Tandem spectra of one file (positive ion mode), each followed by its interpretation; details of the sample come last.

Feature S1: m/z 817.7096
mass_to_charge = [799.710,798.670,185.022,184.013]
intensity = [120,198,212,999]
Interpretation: Ion formula probably C47H96N2O6P+. The selected precursor is its M+2 isotope peak. Retention 24.4 min.

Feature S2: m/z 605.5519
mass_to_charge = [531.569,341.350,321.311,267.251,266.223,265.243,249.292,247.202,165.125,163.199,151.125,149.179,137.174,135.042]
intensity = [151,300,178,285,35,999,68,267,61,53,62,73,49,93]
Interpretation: Ion formula probably C39H73O4+. Much of the strong signal is not assigned to this ion. Retention 24.4 min.

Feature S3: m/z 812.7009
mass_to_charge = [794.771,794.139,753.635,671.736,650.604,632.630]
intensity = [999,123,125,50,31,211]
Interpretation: Ion formula probably C48H94NO8+. This scan alone may not settle the call. Much of the strong signal is not assigned to this ion. Retention 24.5 min.

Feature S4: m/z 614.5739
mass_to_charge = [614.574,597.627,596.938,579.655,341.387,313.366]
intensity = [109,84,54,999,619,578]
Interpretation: Ion formula probably C37H76NO5+. This scan alone may not settle the call. Much of the strong signal is not assigned to this ion. Retention 24.4 min.

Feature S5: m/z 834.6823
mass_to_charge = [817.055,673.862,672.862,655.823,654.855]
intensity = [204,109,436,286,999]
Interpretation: Composition C48H93NNaO8+; not identified further. Another ion of the same compound would help confirm this. Retention 24.5 min.

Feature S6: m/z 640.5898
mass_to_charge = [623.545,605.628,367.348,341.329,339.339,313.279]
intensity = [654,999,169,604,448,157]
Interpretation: Composition C39H78NO5+; not identified further. This scan alone may not settle the call. Much of the strong signal is not assigned to this ion. Retention 24.4 min.

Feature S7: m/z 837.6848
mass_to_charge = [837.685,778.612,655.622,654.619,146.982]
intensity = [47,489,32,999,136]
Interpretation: Probably SM 42:1;O2, C47H95N2O6P, as [M+Na]+. Retention 24.4 min.
Peak formulas, by exact mass: 146.982 = C2H5NaO4P+; 778.612 = C44H86NNaO6P+ (loss of C3H9N); 837.685 = C47H95N2NaO6P+ precursor

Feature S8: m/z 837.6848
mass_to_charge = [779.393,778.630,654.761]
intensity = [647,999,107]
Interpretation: Composition C47H95N2NaO6P+; not identified further. This scan alone may not settle the call. Retention 24.4 min.

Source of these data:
Species: Homo sapiens
Instrument: LTQ Orbitrap Velos
Study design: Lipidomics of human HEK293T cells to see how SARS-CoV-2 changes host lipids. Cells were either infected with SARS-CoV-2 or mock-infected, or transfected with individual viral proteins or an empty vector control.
Run details: treatment: viral protein NSP10 plasmid; strain: HEK293T; material: cells; time: 48 h
Dataset: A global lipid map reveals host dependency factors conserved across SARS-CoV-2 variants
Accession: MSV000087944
